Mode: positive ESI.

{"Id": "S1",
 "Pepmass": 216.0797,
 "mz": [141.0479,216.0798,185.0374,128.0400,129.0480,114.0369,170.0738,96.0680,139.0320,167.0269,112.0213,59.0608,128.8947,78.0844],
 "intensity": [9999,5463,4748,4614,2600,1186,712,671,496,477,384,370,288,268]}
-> [M+H]+ of C8H13N3O2S; a weak lead is Ovothiol B, CNC(Cc1c(S)ncn1C)C(=O)O or something close to it. Confidence 0.52. RT 0.3 min.
Chance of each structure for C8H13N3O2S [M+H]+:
Ovothiol B, CNC(Cc1c(S)ncn1C)C(=O)O (0.39)
not listed (0.61)
Peak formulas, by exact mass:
216.0798 = C8H14N3O2S+ (precursor)
185.0374 = C7H9N2O2S+ loss of CH5N
170.0738 = C7H12N3S+ loss of CH2O2
167.0269 = C7H7N2OS+ loss of CH7NO
141.0479 = C6H9N2S+ loss of C2H5NO2
139.0320 = C6H7N2S+ loss of C2H7NO2
129.0480 = C5H9N2S+ loss of C3H5NO2
114.0369 = C5H8NS+

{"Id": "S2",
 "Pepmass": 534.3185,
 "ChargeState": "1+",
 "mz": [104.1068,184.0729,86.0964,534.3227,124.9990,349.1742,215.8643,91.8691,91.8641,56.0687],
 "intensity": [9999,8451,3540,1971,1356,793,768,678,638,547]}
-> Likely the lipid PC 18:2 (C26H48NO8P, [M+H]+). Confidence 0.87. RT 5.5 min.
Peak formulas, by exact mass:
534.3227 = C26H49NO8P+ (precursor)
184.0729 = C5H15NO4P+
124.9990 = C2H6O4P+
104.1068 = C5H14NO+
86.0964 = C5H12N+

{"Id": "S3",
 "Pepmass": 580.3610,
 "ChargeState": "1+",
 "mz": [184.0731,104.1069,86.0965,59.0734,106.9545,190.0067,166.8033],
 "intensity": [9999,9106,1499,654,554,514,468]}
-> C28H55NO9P+; most likely C28H54NO9P as [M+H]+. No structure assigned. Confidence 0.86. RT 5.6 min.
Peak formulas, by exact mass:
184.0731 = C5H15NO4P+
104.1069 = C5H14NO+
86.0965 = C5H12N+

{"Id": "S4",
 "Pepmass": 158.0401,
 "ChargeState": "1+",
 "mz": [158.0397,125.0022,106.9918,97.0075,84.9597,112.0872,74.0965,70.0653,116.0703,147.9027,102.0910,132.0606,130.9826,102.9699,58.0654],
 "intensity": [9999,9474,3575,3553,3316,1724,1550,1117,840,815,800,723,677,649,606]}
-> Reads as calcium adduct ion (CaC9H10+). Confidence 0.67. RT 0.3 min.

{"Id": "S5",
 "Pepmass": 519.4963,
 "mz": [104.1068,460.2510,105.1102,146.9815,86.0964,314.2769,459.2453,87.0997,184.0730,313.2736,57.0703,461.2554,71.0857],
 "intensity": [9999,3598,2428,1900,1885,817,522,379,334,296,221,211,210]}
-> Fragments with one fitting formula: 104.1068 C5H14NO+, 86.0964 C5H12N+. No formula scored well. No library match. RT 6.3 min.

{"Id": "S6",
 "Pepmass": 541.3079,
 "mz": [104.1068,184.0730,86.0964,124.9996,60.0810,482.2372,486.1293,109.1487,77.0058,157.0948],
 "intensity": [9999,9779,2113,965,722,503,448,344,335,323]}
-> Ion formula probably C26H48NNaO7P+. What was isolated is the M+1 isotope of that ion. Confidence 0.85. RT 5.8 min.

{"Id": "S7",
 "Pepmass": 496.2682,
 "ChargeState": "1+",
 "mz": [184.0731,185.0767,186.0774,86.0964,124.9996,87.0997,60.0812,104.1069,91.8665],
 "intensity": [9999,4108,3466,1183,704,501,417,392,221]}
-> Tentatively the lipid LPS 16:1 (C22H42NO9P, [M+H]+). Confidence 0.53. RT 5.7 min.
Peak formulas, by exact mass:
184.0731 = C5H15NO4P+
124.9996 = C2H6O4P+
86.0964 = C5H12N+
60.0812 = C3H10N+

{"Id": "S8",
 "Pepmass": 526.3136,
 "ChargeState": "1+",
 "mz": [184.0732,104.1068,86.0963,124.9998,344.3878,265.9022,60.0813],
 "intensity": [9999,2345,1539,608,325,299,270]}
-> Tentatively the lipid PC 16:0;O (C24H48NO9P, [M+H]+). Confidence 0.91. RT 4.8 min.
Peak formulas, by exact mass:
184.0732 = C5H15NO4P+
124.9998 = C2H6O4P+
104.1068 = C5H14NO+
86.0963 = C5H12N+

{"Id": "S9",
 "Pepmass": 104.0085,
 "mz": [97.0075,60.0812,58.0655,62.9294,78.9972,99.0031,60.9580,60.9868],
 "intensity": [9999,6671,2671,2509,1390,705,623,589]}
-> No formula scored well. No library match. RT 4.4 min.

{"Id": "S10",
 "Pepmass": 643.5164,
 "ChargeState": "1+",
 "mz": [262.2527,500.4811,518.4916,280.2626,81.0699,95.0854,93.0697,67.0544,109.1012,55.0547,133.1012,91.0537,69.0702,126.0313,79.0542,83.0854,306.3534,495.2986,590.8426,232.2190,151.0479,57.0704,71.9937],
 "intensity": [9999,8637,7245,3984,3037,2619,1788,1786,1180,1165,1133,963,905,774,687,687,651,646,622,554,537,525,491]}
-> Ion formula probably C36H72N2O5P+. Confidence 0.73. RT 5.6 min.
Chance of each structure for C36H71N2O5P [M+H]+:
CCCCCCCCCC=CCCC=CC(O)C(COP(=O)(O)CCN)NC(=O)CCCCCCCCCCCCCCC (0.33)
not listed (0.67)
Peak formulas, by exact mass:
518.4916 = C34H64NO2+
500.4811 = C34H62NO+
280.2626 = C18H34NO+
262.2527 = C18H32N+
133.1012 = C10H13+
126.0313 = C2H9NO3P+
109.1012 = C8H13+
95.0854 = C7H11+
93.0697 = C7H9+
91.0537 = C7H7+
83.0854 = C6H11+
81.0699 = C6H9+
79.0542 = C6H7+
69.0702 = C5H9+
67.0544 = C5H7+
57.0704 = C4H9+
55.0547 = C4H7+

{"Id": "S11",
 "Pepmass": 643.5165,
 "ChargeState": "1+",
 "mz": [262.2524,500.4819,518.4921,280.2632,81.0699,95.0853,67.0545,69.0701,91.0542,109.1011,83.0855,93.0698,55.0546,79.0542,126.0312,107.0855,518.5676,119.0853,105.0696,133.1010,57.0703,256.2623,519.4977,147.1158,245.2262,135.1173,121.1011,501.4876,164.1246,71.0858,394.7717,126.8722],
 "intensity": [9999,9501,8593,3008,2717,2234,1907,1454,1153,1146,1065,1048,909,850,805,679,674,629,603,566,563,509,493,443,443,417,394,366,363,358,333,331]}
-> [M+H]+ of C36H71N2O5P; a weak lead is CCCCCCCCCC=CCCC=CC(O)C(COP(=O)(O)CCN)NC(=O)CCCCCCCCCCCCCCC or something close to it. Likely class: Sphingolipids. Confidence 0.52. RT 6.0 min.
Chance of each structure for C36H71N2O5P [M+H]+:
CCCCCCCCCC=CCCC=CC(O)C(COP(=O)(O)CCN)NC(=O)CCCCCCCCCCCCCCC (0.35)
not listed (0.65)
Peak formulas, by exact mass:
518.4921 = C34H64NO2+
500.4819 = C34H62NO+
280.2632 = C18H34NO+
262.2524 = C18H32N+
256.2623 = C16H34NO+
245.2262 = C18H29+
147.1158 = C11H15+
135.1173 = C10H15+
133.1010 = C10H13+
126.0312 = C2H9NO3P+
119.0853 = C9H11+
109.1011 = C8H13+
107.0855 = C8H11+
105.0696 = C8H9+
95.0853 = C7H11+
93.0698 = C7H9+
91.0542 = C7H7+
83.0855 = C6H11+
81.0699 = C6H9+
79.0542 = C6H7+
69.0701 = C5H9+
67.0545 = C5H7+
57.0703 = C4H9+
55.0546 = C4H7+

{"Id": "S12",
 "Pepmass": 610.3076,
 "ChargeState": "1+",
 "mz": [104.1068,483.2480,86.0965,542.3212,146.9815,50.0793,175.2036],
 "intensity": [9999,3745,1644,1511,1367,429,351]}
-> Fragments with one fitting formula: 104.1068 C5H14NO+, 86.0965 C5H12N+. No formula scored well. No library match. RT 6.1 min.

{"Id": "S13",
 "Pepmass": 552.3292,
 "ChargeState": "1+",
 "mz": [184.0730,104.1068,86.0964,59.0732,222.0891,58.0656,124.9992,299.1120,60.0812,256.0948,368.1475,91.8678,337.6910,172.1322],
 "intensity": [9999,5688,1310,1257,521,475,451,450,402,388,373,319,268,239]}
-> Tentatively the lipid LPC 18:2;O2 (C26H50NO9P, [M+H]+). Confidence 0.89. RT 5.4 min.
Peak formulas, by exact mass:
222.0891 = C8H17NO4P+
184.0730 = C5H15NO4P+
124.9992 = C2H6O4P+
104.1068 = C5H14NO+
86.0964 = C5H12N+
60.0812 = C3H10N+
58.0656 = C3H8N+

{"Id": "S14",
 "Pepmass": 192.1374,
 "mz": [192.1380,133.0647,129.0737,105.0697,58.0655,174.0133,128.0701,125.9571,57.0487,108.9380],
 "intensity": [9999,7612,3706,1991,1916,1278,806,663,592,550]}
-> The ion is C12H18NO+. A better scan would help confirm this. Confidence 0.98. RT 0.3 min.
Chance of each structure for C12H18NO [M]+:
(4-acetylphenyl)methyl-trimethylazanium, CC(=O)c1ccc(C[N+](C)(C)C)cc1 (0.42)
trimethyl-(2-oxo-3-phenylpropyl)azanium, C[N+](C)(C)CC(=O)Cc1ccccc1 (0.05)
trimethyl-(2-oxo-1-phenylpropyl)azanium, CC(=O)C(c1ccccc1)[N+](C)(C)C (0.05)
not listed (0.48)
Peak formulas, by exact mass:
192.1380 = C12H18NO+ (precursor)
133.0647 = C9H9O+ loss of C3H9N
105.0697 = C8H9+ loss of C4H9NO
58.0655 = C3H8N+

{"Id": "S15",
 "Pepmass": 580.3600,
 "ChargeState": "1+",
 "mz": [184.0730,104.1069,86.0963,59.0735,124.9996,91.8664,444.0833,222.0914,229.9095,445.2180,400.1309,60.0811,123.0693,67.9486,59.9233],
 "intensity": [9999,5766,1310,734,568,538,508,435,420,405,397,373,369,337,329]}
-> C28H55NO9P+; most likely C28H54NO9P as [M+H]+. No structure assigned. Confidence 0.89. RT 6.0 min.
Peak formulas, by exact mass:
222.0914 = C15H12NO+
184.0730 = C5H15NO4P+
124.9996 = C2H6O4P+
104.1069 = C5H14NO+
86.0963 = C5H12N+

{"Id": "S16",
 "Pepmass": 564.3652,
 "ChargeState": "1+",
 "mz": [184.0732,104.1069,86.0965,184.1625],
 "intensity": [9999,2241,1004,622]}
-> Likely the lipid PC 20:1 (C28H54NO8P, [M+H]+). Confidence 0.79. RT 5.4 min.
Peak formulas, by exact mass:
184.0732 = C5H15NO4P+
104.1069 = C5H14NO+
86.0965 = C5H12N+

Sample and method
Source given for the study: environmental samples
MS platform: Q Exactive
Sample: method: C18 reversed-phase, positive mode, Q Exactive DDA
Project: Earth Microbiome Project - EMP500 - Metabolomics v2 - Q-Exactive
